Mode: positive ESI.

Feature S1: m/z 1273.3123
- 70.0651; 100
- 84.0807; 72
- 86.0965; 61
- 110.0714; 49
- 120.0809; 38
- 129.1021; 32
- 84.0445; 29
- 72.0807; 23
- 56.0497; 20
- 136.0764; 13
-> Fragments with one fitting formula: 129.1021 C6H13N2O+, 120.0809 C8H10N+, 110.0714 C5H8N3+, 86.0965 C5H12N+, 84.0807 C5H10N+, 84.0445 C4H6NO+, 72.0807 C4H10N+, 70.0651 C4H8N+, 56.0497 C3H6N+. RT = 4.9 min

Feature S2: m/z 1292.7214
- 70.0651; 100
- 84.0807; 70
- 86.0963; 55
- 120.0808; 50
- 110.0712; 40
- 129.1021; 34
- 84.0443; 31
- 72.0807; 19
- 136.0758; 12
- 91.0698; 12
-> Fragments with one fitting formula: 136.0758 C8H10NO+, 129.1021 C6H13N2O+, 120.0808 C8H10N+, 110.0712 C5H8N3+, 86.0963 C5H12N+, 84.0807 C5H10N+, 84.0443 C4H6NO+, 72.0807 C4H10N+, 70.0651 C4H8N+. RT = 4.8 min

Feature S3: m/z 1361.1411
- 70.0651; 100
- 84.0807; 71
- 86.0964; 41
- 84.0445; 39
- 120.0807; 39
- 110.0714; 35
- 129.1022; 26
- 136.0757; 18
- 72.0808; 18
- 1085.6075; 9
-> Fragments with one fitting formula: 136.0757 C8H10NO+, 129.1022 C6H13N2O+, 120.0807 C8H10N+, 110.0714 C5H8N3+, 86.0964 C5H12N+, 84.0807 C5H10N+, 84.0445 C4H6NO+, 72.0808 C4H10N+, 70.0651 C4H8N+. RT = 5.0 min

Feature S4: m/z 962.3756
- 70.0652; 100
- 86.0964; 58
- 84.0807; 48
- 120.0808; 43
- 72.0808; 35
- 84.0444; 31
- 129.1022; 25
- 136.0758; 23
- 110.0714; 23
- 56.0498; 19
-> Fragments with one fitting formula: 136.0758 C8H10NO+, 129.1022 C6H13N2O+, 120.0808 C8H10N+, 110.0714 C5H8N3+, 86.0964 C5H12N+, 84.0807 C5H10N+, 84.0444 C4H6NO+, 72.0808 C4H10N+, 70.0652 C4H8N+, 56.0498 C3H6N+. RT = 5.0 min

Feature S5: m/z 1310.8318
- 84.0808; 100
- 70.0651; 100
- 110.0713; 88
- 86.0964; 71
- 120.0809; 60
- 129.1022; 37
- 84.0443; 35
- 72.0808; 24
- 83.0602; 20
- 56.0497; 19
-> Fragments with one fitting formula: 129.1022 C6H13N2O+, 120.0809 C8H10N+, 110.0713 C5H8N3+, 86.0964 C5H12N+, 84.0808 C5H10N+, 84.0443 C4H6NO+, 83.0602 C4H7N2+, 72.0808 C4H10N+, 70.0651 C4H8N+, 56.0497 C3H6N+. RT = 4.7 min

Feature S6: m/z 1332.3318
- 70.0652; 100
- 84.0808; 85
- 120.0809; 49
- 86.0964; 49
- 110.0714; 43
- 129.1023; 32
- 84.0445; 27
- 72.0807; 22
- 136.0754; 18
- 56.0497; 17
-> Fragments with one fitting formula: 136.0754 C8H10NO+, 129.1023 C6H13N2O+, 120.0809 C8H10N+, 110.0714 C5H8N3+, 86.0964 C5H12N+, 84.0808 C5H10N+, 84.0445 C4H6NO+, 72.0807 C4H10N+, 70.0652 C4H8N+, 56.0497 C3H6N+. RT = 4.9 min

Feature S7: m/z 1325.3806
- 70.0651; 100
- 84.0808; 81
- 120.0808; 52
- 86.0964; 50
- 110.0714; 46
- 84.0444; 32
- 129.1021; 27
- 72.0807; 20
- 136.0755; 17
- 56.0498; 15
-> Fragments with one fitting formula: 136.0755 C8H10NO+, 129.1021 C6H13N2O+, 120.0808 C8H10N+, 110.0714 C5H8N3+, 86.0964 C5H12N+, 84.0808 C5H10N+, 84.0444 C4H6NO+, 72.0807 C4H10N+, 70.0651 C4H8N+, 56.0498 C3H6N+. RT = 4.9 min

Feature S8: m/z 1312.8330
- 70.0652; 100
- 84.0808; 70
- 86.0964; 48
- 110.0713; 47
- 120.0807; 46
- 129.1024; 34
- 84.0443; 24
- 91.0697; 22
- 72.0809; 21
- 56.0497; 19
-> Fragments with one fitting formula: 129.1024 C6H13N2O+, 120.0807 C8H10N+, 110.0713 C5H8N3+, 86.0964 C5H12N+, 84.0808 C5H10N+, 84.0443 C4H6NO+, 72.0809 C4H10N+, 70.0652 C4H8N+, 56.0497 C3H6N+. RT = 4.9 min

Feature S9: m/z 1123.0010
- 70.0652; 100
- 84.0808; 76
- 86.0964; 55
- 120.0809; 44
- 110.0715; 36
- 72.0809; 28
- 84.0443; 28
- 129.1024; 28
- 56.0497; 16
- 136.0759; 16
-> Fragments with one fitting formula: 136.0759 C8H10NO+, 129.1024 C6H13N2O+, 120.0809 C8H10N+, 110.0715 C5H8N3+, 86.0964 C5H12N+, 84.0808 C5H10N+, 84.0443 C4H6NO+, 72.0809 C4H10N+, 70.0652 C4H8N+, 56.0497 C3H6N+. RT = 4.9 min

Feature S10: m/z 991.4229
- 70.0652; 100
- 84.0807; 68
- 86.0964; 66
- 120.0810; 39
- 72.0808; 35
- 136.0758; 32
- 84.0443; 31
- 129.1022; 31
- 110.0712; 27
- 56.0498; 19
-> Fragments with one fitting formula: 136.0758 C8H10NO+, 129.1022 C6H13N2O+, 120.0810 C8H10N+, 110.0712 C5H8N3+, 86.0964 C5H12N+, 84.0807 C5H10N+, 84.0443 C4H6NO+, 72.0808 C4H10N+, 70.0652 C4H8N+, 56.0498 C3H6N+. RT = 5.0 min

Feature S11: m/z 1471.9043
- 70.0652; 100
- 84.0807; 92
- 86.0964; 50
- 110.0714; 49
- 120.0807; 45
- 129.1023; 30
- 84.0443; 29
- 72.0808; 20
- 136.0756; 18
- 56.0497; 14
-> Fragments with one fitting formula: 136.0756 C8H10NO+, 129.1023 C6H13N2O+, 120.0807 C8H10N+, 110.0714 C5H8N3+, 86.0964 C5H12N+, 84.0807 C5H10N+, 84.0443 C4H6NO+, 72.0808 C4H10N+, 70.0652 C4H8N+, 56.0497 C3H6N+. RT = 4.9 min

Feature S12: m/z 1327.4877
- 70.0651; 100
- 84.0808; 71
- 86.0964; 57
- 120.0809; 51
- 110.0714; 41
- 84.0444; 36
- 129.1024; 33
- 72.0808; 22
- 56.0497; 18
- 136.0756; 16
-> Fragments with one fitting formula: 136.0756 C8H10NO+, 129.1024 C6H13N2O+, 120.0809 C8H10N+, 110.0714 C5H8N3+, 86.0964 C5H12N+, 84.0808 C5H10N+, 84.0444 C4H6NO+, 72.0808 C4H10N+, 70.0651 C4H8N+, 56.0497 C3H6N+. RT = 4.9 min

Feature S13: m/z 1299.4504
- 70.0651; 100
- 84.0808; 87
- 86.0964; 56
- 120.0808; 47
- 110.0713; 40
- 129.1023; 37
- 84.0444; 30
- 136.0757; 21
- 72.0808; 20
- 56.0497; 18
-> Fragments with one fitting formula: 136.0757 C8H10NO+, 129.1023 C6H13N2O+, 120.0808 C8H10N+, 110.0713 C5H8N3+, 86.0964 C5H12N+, 84.0808 C5H10N+, 84.0444 C4H6NO+, 72.0808 C4H10N+, 70.0651 C4H8N+, 56.0497 C3H6N+. RT = 4.9 min

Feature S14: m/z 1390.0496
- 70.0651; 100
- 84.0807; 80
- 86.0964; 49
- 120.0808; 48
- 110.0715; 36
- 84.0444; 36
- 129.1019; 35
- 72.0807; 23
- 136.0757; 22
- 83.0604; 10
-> Fragments with one fitting formula: 136.0757 C8H10NO+, 129.1019 C6H13N2O+, 120.0808 C8H10N+, 110.0715 C5H8N3+, 86.0964 C5H12N+, 84.0807 C5H10N+, 84.0444 C4H6NO+, 83.0604 C4H7N2+, 72.0807 C4H10N+, 70.0651 C4H8N+. RT = 5.0 min

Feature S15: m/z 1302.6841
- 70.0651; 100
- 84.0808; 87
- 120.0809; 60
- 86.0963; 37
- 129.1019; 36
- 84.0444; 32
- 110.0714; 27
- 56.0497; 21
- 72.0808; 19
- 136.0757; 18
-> Fragments with one fitting formula: 136.0757 C8H10NO+, 129.1019 C6H13N2O+, 120.0809 C8H10N+, 110.0714 C5H8N3+, 86.0963 C5H12N+, 84.0808 C5H10N+, 84.0444 C4H6NO+, 72.0808 C4H10N+, 70.0651 C4H8N+, 56.0497 C3H6N+. RT = 5.0 min

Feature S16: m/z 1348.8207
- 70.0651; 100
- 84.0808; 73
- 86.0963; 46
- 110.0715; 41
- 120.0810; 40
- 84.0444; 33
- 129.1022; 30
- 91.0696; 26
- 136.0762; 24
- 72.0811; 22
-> Fragments with one fitting formula: 136.0762 C8H10NO+, 129.1022 C6H13N2O+, 120.0810 C8H10N+, 110.0715 C5H8N3+, 86.0963 C5H12N+, 84.0808 C5H10N+, 84.0444 C4H6NO+, 72.0811 C4H10N+, 70.0651 C4H8N+. RT = 4.9 min

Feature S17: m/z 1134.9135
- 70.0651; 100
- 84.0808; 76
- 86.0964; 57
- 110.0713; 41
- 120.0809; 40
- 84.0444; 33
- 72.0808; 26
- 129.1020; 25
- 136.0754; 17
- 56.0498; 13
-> Fragments with one fitting formula: 136.0754 C8H10NO+, 129.1020 C6H13N2O+, 120.0809 C8H10N+, 110.0713 C5H8N3+, 86.0964 C5H12N+, 84.0808 C5H10N+, 84.0444 C4H6NO+, 72.0808 C4H10N+, 70.0651 C4H8N+, 56.0498 C3H6N+. RT = 4.9 min

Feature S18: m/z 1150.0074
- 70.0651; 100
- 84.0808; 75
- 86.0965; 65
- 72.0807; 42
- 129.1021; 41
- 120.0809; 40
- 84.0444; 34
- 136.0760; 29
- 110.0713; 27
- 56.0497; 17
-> Fragments with one fitting formula: 136.0760 C8H10NO+, 129.1021 C6H13N2O+, 120.0809 C8H10N+, 110.0713 C5H8N3+, 86.0965 C5H12N+, 84.0808 C5H10N+, 84.0444 C4H6NO+, 72.0807 C4H10N+, 70.0651 C4H8N+, 56.0497 C3H6N+. RT = 5.0 min

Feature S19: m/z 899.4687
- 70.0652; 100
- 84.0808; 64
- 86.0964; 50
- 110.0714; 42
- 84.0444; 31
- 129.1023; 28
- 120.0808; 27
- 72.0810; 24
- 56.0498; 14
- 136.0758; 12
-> Fragments with one fitting formula: 136.0758 C8H10NO+, 129.1023 C6H13N2O+, 120.0808 C8H10N+, 110.0714 C5H8N3+, 86.0964 C5H12N+, 84.0808 C5H10N+, 84.0444 C4H6NO+, 72.0810 C4H10N+, 70.0652 C4H8N+, 56.0498 C3H6N+. RT = 4.8 min

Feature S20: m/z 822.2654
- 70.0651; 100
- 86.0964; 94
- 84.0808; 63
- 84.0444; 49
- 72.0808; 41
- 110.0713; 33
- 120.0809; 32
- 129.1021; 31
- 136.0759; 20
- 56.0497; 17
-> Fragments with one fitting formula: 136.0759 C8H10NO+, 129.1021 C6H13N2O+, 120.0809 C8H10N+, 110.0713 C5H8N3+, 86.0964 C5H12N+, 84.0808 C5H10N+, 84.0444 C4H6NO+, 72.0808 C4H10N+, 70.0651 C4H8N+, 56.0497 C3H6N+. RT = 5.0 min

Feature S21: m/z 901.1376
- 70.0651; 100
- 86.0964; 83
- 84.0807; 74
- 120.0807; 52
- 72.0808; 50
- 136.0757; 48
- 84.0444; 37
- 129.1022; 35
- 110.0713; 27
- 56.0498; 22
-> Fragments with one fitting formula: 136.0757 C8H10NO+, 129.1022 C6H13N2O+, 120.0807 C8H10N+, 110.0713 C5H8N3+, 86.0964 C5H12N+, 84.0807 C5H10N+, 84.0444 C4H6NO+, 72.0808 C4H10N+, 70.0651 C4H8N+, 56.0498 C3H6N+. RT = 5.0 min

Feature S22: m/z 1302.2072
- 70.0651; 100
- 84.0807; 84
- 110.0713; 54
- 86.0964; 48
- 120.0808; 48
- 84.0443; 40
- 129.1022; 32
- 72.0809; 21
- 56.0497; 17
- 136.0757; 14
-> Fragments with one fitting formula: 136.0757 C8H10NO+, 129.1022 C6H13N2O+, 120.0808 C8H10N+, 110.0713 C5H8N3+, 86.0964 C5H12N+, 84.0807 C5H10N+, 84.0443 C4H6NO+, 72.0809 C4H10N+, 70.0651 C4H8N+, 56.0497 C3H6N+. RT = 4.9 min

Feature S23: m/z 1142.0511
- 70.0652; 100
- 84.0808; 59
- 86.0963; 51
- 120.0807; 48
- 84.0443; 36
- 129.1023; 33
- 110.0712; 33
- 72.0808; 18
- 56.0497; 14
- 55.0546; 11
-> Fragments with one fitting formula: 129.1023 C6H13N2O+, 120.0807 C8H10N+, 110.0712 C5H8N3+, 86.0963 C5H12N+, 84.0808 C5H10N+, 84.0443 C4H6NO+, 72.0808 C4H10N+, 70.0652 C4H8N+, 56.0497 C3H6N+, 55.0546 C4H7+. RT = 4.9 min

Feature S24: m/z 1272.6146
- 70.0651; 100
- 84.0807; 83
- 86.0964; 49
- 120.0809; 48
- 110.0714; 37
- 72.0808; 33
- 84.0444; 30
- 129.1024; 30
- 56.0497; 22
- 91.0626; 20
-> Fragments with one fitting formula: 129.1024 C6H13N2O+, 120.0809 C8H10N+, 110.0714 C5H8N3+, 86.0964 C5H12N+, 84.0807 C5H10N+, 84.0444 C4H6NO+, 72.0808 C4H10N+, 70.0651 C4H8N+, 56.0497 C3H6N+. RT = 4.9 min

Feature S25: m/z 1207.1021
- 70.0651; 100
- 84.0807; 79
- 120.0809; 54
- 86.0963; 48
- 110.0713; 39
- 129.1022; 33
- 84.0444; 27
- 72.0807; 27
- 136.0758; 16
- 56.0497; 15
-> Fragments with one fitting formula: 136.0758 C8H10NO+, 129.1022 C6H13N2O+, 120.0809 C8H10N+, 110.0713 C5H8N3+, 86.0963 C5H12N+, 84.0807 C5H10N+, 84.0444 C4H6NO+, 72.0807 C4H10N+, 70.0651 C4H8N+, 56.0497 C3H6N+. RT = 4.8 min

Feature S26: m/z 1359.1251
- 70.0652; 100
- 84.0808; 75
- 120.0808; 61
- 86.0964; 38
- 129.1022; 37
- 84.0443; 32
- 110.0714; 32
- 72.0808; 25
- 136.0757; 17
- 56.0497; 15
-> Fragments with one fitting formula: 136.0757 C8H10NO+, 129.1022 C6H13N2O+, 120.0808 C8H10N+, 110.0714 C5H8N3+, 86.0964 C5H12N+, 84.0808 C5H10N+, 84.0443 C4H6NO+, 72.0808 C4H10N+, 70.0652 C4H8N+, 56.0497 C3H6N+. RT = 4.9 min

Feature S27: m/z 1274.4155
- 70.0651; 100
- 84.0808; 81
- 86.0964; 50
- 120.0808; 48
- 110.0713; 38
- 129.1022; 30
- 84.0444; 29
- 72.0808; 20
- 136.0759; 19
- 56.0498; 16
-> Fragments with one fitting formula: 136.0759 C8H10NO+, 129.1022 C6H13N2O+, 120.0808 C8H10N+, 110.0713 C5H8N3+, 86.0964 C5H12N+, 84.0808 C5H10N+, 84.0444 C4H6NO+, 72.0808 C4H10N+, 70.0651 C4H8N+, 56.0498 C3H6N+. RT = 4.9 min

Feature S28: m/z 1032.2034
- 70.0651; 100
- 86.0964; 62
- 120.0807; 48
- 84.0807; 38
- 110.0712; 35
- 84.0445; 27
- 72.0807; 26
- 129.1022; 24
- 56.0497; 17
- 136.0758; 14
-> Fragments with one fitting formula: 136.0758 C8H10NO+, 129.1022 C6H13N2O+, 120.0807 C8H10N+, 110.0712 C5H8N3+, 86.0964 C5H12N+, 84.0807 C5H10N+, 84.0445 C4H6NO+, 72.0807 C4H10N+, 70.0651 C4H8N+, 56.0497 C3H6N+. RT = 5.0 min

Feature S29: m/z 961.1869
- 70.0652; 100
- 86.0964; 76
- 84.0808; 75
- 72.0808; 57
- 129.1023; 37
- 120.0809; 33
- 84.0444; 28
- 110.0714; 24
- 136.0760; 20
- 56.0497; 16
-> Fragments with one fitting formula: 136.0760 C8H10NO+, 129.1023 C6H13N2O+, 120.0809 C8H10N+, 110.0714 C5H8N3+, 86.0964 C5H12N+, 84.0808 C5H10N+, 84.0444 C4H6NO+, 72.0808 C4H10N+, 70.0652 C4H8N+, 56.0497 C3H6N+. RT = 4.9 min

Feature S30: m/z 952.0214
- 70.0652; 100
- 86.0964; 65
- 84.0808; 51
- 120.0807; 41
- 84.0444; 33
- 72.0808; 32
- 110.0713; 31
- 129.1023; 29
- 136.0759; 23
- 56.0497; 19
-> Fragments with one fitting formula: 136.0759 C8H10NO+, 129.1023 C6H13N2O+, 120.0807 C8H10N+, 110.0713 C5H8N3+, 86.0964 C5H12N+, 84.0808 C5H10N+, 84.0444 C4H6NO+, 72.0808 C4H10N+, 70.0652 C4H8N+, 56.0497 C3H6N+. RT = 5.0 min

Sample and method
Organism: Mus musculus
Instrument: Q Exactive
Material: ileum
Extract: 70% methanol
Title: BAAT knockout mouse metabolome
